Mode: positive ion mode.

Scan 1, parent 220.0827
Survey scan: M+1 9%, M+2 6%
strong (>30%): 97.1013 [C7H13+] 123.1044 156.0843 [C8H14NS+ from *CCCCCCCN=C=S] 220.0827 [precursor]
medium (5-30%): 95.0857 [C7H11+] 114.0374 [C5H8NS+ from *CCCCN=C=S] 122.0965 [C8H12N+] 147.0840 [C7H15OS+ from *CCCCCC[S+](C)[O-]] 160.0758
weak (<5%): 70.0654 100.0216 112.1122 140.1071 161.1000
Result: Likely 7-Methylsulfinylheptyl isothiocyanate, C[S+]([O-])CCCCCCCN=C=S (C9H17NOS2, [M+H]+). Class: Sulfoxides. Observed at 0.5 min. Collision energy 30.
Chance of each structure for C9H17NOS2 [M+H]+: 7-Methylsulfinylheptyl isothiocyanate, C[S+]([O-])CCCCCCCN=C=S 0.89; other 0.11

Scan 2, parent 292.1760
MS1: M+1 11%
strong (>30%): 95.0857 [C7H11+] 215.1280 [C11H19O4+] 219.1747
medium (5-30%): 74.0965 113.0964 [C7H13O+] 151.0761 [C9H11O2+] 152.0788 155.1068 [C9H15O2+] 208.1424 234.1573
weak (<5%): 111.0806 207.1385 219.2785 233.1535
Result: Tentative composition C13H26NO6+. The call may need more than this one scan. Observed at 0.6 min. Collision energy 30.
Chance of each structure for C13H22O6 [M+NH4]+: 4,5-diacetyloxyheptan-3-yl acetate, CCC(OC(C)=O)C(OC(C)=O)C(CC)OC(C)=O 0.06; CCCCC(OC(C)=O)C(COC(C)=O)OC(C)=O (in silico) 0.05; CCCC(OC(C)=O)C(OC(C)=O)C(C)OC(C)=O (in silico) 0.03; other 0.86

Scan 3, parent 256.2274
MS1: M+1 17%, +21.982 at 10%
strong (>30%): 81.0701 [C6H9+] 83.0857 [C6H11+] 95.0857 [C7H11+] 97.1015 [C7H13+] 109.1014 [C8H13+] 203.1795 [C15H23+] 221.1908 [C15H25O+] 232.9283 250.9392 256.2274 [precursor]
medium (5-30%): 84.9599 111.1170 [C8H15+] 121.1013 [C9H13+] 204.9333
Result: Ion C15H30NO2+, likely [M+NH4]+ of C15H26O2; structure open. Observed at 0.7 min. Collision energy 30.

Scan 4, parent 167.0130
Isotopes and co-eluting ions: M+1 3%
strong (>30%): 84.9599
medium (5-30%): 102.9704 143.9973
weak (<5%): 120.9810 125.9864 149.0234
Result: Likely inorganic or metal-containing ion. Observed at 0.8 min. Collision energy 30.

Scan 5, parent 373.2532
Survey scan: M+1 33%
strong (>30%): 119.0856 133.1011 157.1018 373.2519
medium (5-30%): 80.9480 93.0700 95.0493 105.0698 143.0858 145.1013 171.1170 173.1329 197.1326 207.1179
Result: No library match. Ranked ion formulas (unconfirmed): C27H33O+ (score 0.82, explains 87%). Assuming C27H33O+: main product ions: 207.1179 C16H15+, 197.1326 C15H17+, 173.1329 C13H17+, 171.1170 C13H15+, 157.1018 C12H13+, 145.1013 C11H13+, 143.0858 C11H11+, 133.1011 C10H13+, 119.0856 C9H11+, 105.0698 C8H9+, 95.0493 C6H7O+, 93.0700 C7H9+. Observed at 0.9 min. Collision energy 30.

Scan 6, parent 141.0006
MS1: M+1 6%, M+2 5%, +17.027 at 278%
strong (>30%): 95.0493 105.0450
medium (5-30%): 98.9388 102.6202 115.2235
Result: The ion is C6H5O2S+. A better scan would help confirm this. Some main peaks are unassigned, so the spectrum may be mixed. Observed at 1.0 min. Collision energy 30.

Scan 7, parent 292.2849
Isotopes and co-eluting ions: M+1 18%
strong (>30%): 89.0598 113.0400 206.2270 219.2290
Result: Tentative composition C16H38NO3+. A better scan would help confirm this. Observed at 1.2 min. Collision energy 30.

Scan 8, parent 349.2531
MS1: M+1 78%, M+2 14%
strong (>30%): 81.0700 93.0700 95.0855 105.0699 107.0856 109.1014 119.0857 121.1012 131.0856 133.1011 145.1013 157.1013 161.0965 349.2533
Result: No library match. Formula: undetermined. Low-mass fragments fit 157.1013 C12H13+, 145.1013 C11H13+, 133.1011 C10H13+, 131.0856 C10H11+, 121.1012 C9H13+, 119.0857 C9H11+, 109.1014 C8H13+, 107.0856 C8H11+, 105.0699 C8H9+, 95.0855 C7H11+, 93.0700 C7H9+, 81.0700 C6H9+. Observed at 1.5 min. Collision energy 30.

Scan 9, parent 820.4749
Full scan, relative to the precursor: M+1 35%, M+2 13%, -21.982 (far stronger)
strong (>30%): 637.4081 761.4008 [C39H63NaO11P+]
medium (5-30%): 86.0965 [C5H12N+] 361.1989 820.4743 [precursor]
weak (<5%): 71.0728 137.0595 146.9822 184.0735 249.1479 303.1564 321.1667
Result: Tentative composition C42H72NNaO11P+. Observed at 2.0 min. Collision energy 30.

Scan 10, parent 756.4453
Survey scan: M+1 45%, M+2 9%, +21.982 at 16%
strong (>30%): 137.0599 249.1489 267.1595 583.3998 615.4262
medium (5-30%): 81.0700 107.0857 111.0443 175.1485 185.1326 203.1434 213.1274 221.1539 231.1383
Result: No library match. Ranked ion formulas (unconfirmed): C39H67NO11P+ (score 0.68, explains 100%). The first would be C39H66NO11P as [M+H]+. Assuming C39H67NO11P+: peaks explained: 615.4262 C37H59O7+, 583.3998 C36H55O6+, 267.1595 C15H23O4+, 249.1489 C15H21O3+, 231.1383 C15H19O2+, 221.1539 C14H21O2+, 213.1274 C15H17O+, 203.1434 C14H19O+, 185.1326 C14H17+, 175.1485 C13H19+, 137.0599 C8H9O2+, 111.0443 C6H7O2+, 107.0857 C8H11+, 81.0700 C6H9+. Mass differences fit C2H8NO4P to 615.4262. Observed at 2.0 min. Collision energy 30.

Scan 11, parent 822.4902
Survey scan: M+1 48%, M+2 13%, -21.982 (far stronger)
strong (>30%): 639.4234
medium (5-30%): 86.0965 [C5H12N+] 361.1989 763.4161 [C39H65NaO11P+] 822.4899 [precursor]
weak (<5%): 71.0431 71.0481 71.0723 137.0599 146.9818 249.1494 267.1595 303.1570 321.1676 [C16H26NaO5+]
Result: Tentatively the lipid PC 34:5;O3 (C42H74NO11P, [M+Na]+). Observed at 2.4 min. Collision energy 30.

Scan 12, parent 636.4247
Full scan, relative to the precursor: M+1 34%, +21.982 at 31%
strong (>30%): 495.4049 [C30H55O5+]
medium (5-30%): 71.0857 [C5H11+] 81.0700 [C6H9+] 85.0649 [C5H9O+] 85.1014 [C6H13+] 95.0857 [C7H11+] 147.1166 [C11H15+] 208.1699 [C13H22NO+] 226.1801 [C13H24NO2+] 618.4133 [C32H61NO8P+]
weak (<5%): 83.0857 [C6H11+] 165.1272 [C11H17O+] 313.2730 380.1855
Result: Tentatively the lipid PE 27:1;O (C32H62NO9P, [M+H]+). Observed at 2.9 min. Collision energy 30.

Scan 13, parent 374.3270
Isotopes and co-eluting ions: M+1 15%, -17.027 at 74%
strong (>30%): 95.0857 [C7H11+] 121.1015 [C9H13+] 135.1171 [C10H15+] 247.2420 [C18H31+] 265.2522 [C18H33O+] 339.2905 [C21H39O3+]
medium (5-30%): 81.0701 [C6H9+] 83.0859 [C6H11+] 97.1016 [C7H13+] 109.1012 [C8H13+] 163.1492 [C12H19+] 219.1900 296.0202
Result: Tentatively the lipid MG 18:1 (C21H40O4, [M+NH4]+). Observed at 2.9 min. Collision energy 30.

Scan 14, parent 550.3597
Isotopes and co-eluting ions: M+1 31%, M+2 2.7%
strong (>30%): 95.0857 [C7H11+] 267.2686 [C18H35O+] 341.3054 [C21H41O3+] 515.3220 [C27H47O9+]
medium (5-30%): 71.0857 [C5H11+] 81.0701 [C6H9+] 83.0858 [C6H11+] 85.1013 [C6H13+] 97.1013 [C7H13+] 109.1012 [C8H13+] 111.1170 [C8H15+] 123.1171 [C9H15+] 487.3273 [C26H47O8+] 497.3108 [C27H45O8+]
Result: [M+NH4]+ of C27H48O10; a weak lead is CCCCCCCCCCCCCCCCCC(=O)OCC(O)COC(=O)CC(O)(CC(=O)O)C(=O)O or something close to it. Observed at 3.0 min. Collision energy 30.
Chance of each structure for C27H48O10 [M+NH4]+: CCCCCCCCCCCCCCCCCC(=O)OCC(O)COC(=O)CC(O)(CC(=O)O)C(=O)O 0.28; CCCCCCCCCCCCCCCCCC(=O)OCC(CO)OC(=O)CC(O)(CC(=O)O)C(=O)O 0.08; CCCCCCCCCCCCCCCCCC(=O)OC(CO)COC(=O)CC(O)(CC(=O)O)C(=O)O 0.04; other 0.60

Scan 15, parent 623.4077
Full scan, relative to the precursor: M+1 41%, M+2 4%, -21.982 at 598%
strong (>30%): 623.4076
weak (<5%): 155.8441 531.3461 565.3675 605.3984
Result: Ion C40H56NaO4+, likely [M+Na]+ of C40H56O4; structure open. Observed at 3.1 min. Collision energy 30.

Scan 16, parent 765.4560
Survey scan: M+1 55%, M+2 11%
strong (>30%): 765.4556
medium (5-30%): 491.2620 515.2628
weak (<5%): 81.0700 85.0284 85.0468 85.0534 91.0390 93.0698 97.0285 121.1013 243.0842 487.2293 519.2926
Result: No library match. Formula: undetermined. Low-mass fragments fit 121.1013 C9H13+, 97.0285 C5H5O2+, 93.0698 C7H9+, 91.0390 C3H7O3+, 85.0284 C4H5O2+, 81.0700 C6H9+. Observed at 3.4 min. Collision energy 30.

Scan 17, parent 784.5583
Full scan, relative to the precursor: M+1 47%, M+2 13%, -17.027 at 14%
strong (>30%): 81.0700 [C6H9+] 95.0856 [C7H11+] 309.2426 [C19H33O3+] 335.2583 [C21H35O3+] 587.4669 [C37H63O5+]
medium (5-30%): 93.0699 [C7H9+] 109.1013 [C8H13+] 121.1013 [C9H13+] 133.1012 [C10H13+] 135.1169 [C10H15+] 217.1952 [C16H25+] 235.2059 [C16H27O+] 261.2216 [C18H29O+] 569.4570
Result: Tentative composition C43H78NO11+. The call may need more than this one scan. Observed at 3.4 min. Collision energy 30.

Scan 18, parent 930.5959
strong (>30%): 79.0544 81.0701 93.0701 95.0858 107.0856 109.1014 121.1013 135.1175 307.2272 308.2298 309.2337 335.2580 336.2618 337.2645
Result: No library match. Formula: undetermined. Low-mass fragments fit 121.1013 C9H13+, 109.1014 C8H13+, 107.0856 C8H11+, 95.0858 C7H11+, 93.0701 C7H9+, 81.0701 C6H9+, 79.0544 C6H7+. Observed at 3.6 min. Collision energy 30.

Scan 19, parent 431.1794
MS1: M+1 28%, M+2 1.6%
strong (>30%): 431.1789 [precursor]
weak (<5%): 415.1472 [C25H23N2O2S+] 416.1555 [C25H24N2O2S+•]
Result: Tentative composition C26H27N2O2S+. Observed at 3.7 min. Collision energy 30.
Chance of each structure for C26H26N2O2S [M+H]+: CC(C)(C)c1ccc2oc(-c3ccc(-c4nc5cc(C(C)(C)C)ccc5o4)s3)nc2c1 0.32; CC1(C)CCN2CCC(C)(C)c3c2c1cc1cc(-c2nc4ccccc4s2)c(=O)oc31 0.21; other 0.47

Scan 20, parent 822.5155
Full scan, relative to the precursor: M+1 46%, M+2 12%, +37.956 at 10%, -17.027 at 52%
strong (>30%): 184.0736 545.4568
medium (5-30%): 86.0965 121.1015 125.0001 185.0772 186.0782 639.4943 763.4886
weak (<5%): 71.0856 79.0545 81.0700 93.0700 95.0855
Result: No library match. Formula: undetermined. Low-mass fragments fit 121.1015 C9H13+, 86.0965 C5H12N+. Observed at 3.7 min. Collision energy 30.

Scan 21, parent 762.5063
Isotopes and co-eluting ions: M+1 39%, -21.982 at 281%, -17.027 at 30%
strong (>30%): 120.9663 337.2741 [C21H37O3+] 426.2384 [C20H38NNaO5P+] 457.2330 [C21H39NaO7P+]
medium (5-30%): 81.0701 [C6H9+] 95.0858 [C7H11+] 306.2794 [C20H36NO+] 328.2618 [C20H35NNaO+] 335.2585 [C21H35O3+] 359.2560 [C21H36NaO3+] 762.5054 [precursor]
weak (<5%): 93.0699 [C7H9+] 109.1012 [C8H13+] 195.0027 [C3H9NaO6P+]
Result: [M+Na]+ of C41H74NO8P; a weak lead is LNAPE 18:2/N-18:2, CCCCCC=CCC=CCCCCCCCC(=O)NCCOP(=O)(O)OCC(O)COC(=O)CCCCCCCC=CCC=CCCCCC or something close to it. Observed at 3.8 min. Collision energy 30.
Chance of each structure for C41H74NO8P [M+Na]+: LNAPE 18:2/N-18:2, CCCCCC=CCC=CCCCCCCCC(=O)NCCOP(=O)(O)OCC(O)COC(=O)CCCCCCCC=CCC=CCCCCC 0.69; other 0.31

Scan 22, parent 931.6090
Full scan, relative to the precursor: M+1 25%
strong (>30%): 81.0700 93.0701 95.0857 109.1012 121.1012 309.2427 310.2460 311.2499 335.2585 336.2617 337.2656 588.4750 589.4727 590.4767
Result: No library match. Formula: undetermined. Low-mass fragments fit 121.1012 C9H13+, 109.1012 C8H13+, 95.0857 C7H11+, 93.0701 C7H9+, 81.0700 C6H9+. Observed at 3.9 min. Collision energy 30.

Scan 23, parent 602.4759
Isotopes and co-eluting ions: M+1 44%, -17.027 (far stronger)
strong (>30%): 81.0700 [C6H9+] 93.0700 [C7H9+] 95.0858 [C7H11+] 121.1013 [C9H13+] 135.1172 [C10H15+] 307.2276 [C19H31O3+] 335.2585 [C21H35O3+] 567.4418 [C37H59O4+] 585.4523 [C37H61O5+]
medium (5-30%): 79.0544 [C6H7+] 107.0858 [C8H11+] 109.1013 [C8H13+] 119.0861 [C9H11+] 215.1796 [C16H23+]
Result: Tentative composition C37H64NO5+. Observed at 3.9 min. Collision energy 30.

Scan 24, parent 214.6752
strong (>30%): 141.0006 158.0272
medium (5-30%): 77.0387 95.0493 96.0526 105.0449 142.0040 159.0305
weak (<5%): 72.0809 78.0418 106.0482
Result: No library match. Formula: undetermined. Observed at 4.0 min. Collision energy 30.

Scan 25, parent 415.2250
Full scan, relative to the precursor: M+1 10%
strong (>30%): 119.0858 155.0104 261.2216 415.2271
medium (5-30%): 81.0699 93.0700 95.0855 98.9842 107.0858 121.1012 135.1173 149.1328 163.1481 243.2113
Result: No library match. Ranked ion formulas (unconfirmed): C21H36O6P+ (score 0.79, explains 97%); C26H32NaO3+ (score 0.17, explains 97%). Assuming C21H36O6P+: fragment formulas: 261.2216 C18H29O+, 243.2113 C18H27+, 163.1481 C12H19+, 155.0104 C3H8O5P+, 149.1328 C11H17+, 135.1173 C10H15+, 121.1012 C9H13+, 119.0858 C9H11+, 107.0858 C8H11+, 98.9842 H4O4P+, 95.0855 C7H11+, 93.0700 C7H9+, 81.0699 C6H9+. Observed at 4.2 min. Collision energy 30.

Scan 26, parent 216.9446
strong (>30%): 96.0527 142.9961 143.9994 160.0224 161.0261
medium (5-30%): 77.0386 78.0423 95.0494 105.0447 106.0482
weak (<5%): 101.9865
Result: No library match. Formula: undetermined. Observed at 4.3 min. Collision energy 30.

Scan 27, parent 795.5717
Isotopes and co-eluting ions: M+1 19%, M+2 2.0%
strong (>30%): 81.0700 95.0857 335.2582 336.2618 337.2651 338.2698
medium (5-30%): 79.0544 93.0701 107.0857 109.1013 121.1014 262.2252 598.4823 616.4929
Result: Tentative composition C45H81NO8P+. What was isolated is the M+1 isotope of that ion. Observed at 4.3 min. Collision energy 30.

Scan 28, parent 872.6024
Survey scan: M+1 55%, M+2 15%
strong (>30%): 137.0598 [C8H9O2+] 277.1800 [C17H25O3+] 699.5562 731.5824 [C45H79O7+]
medium (5-30%): 81.0700 [C6H9+] 95.0857 [C7H11+] 111.0442 [C6H7O2+] 203.1796 [C15H23+] 231.1745 [C16H23O+] 249.1850 [C16H25O2+] 295.1905 [C17H27O4+] 320.2222 [C19H30NO3+] 840.5756 [C46H83NO10P+]
weak (<5%): 135.1169 [C10H15+]
Result: Tentative composition C47H87NO11P+. Observed at 4.5 min. Collision energy 30.
Chance of each structure for C47H86NO11P [M+H]+: CCCCCCCCC=CCCCCCCCCCCCCCC(=O)OCC(COP(=O)(O)OCCN)OC(=O)CC=CCC1C(O)CC(O)C1C=CC(O)CCCCC 0.19; CCCCCCCCC=CCCCCCCCCCCCCCC(=O)OC(COC(=O)CC=CCC1C(O)CC(O)C1C=CC(O)CCCCC)COP(=O)(O)OCCN 0.06; CCCCCC=CCC(O)C(O)CCCCCCCC(=O)OC(COC(=O)CCCCCCCCCCCCc1oc(CCCCC)c(C)c1C)COP(=O)(O)OCCN 0.05; other 0.70

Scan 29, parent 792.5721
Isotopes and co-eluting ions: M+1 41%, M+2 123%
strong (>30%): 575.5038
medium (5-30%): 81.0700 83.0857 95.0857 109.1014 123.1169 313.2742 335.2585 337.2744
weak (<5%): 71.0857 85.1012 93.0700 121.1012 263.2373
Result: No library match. Formula: undetermined. Low-mass fragments fit 123.1169 C9H15+, 109.1014 C8H13+, 95.0857 C7H11+, 83.0857 C6H11+, 81.0700 C6H9+. Observed at 4.5 min. Collision energy 30.

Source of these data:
Sample origin: Arabidopsis thaliana
Instrument: Thermo Q Exactive HF hybrid Orbitrap
Method: lipidomics, CSH C18, positive mode
Material: plant tissue
Data set: Arabidopsis Nit1 knockout metabolomics
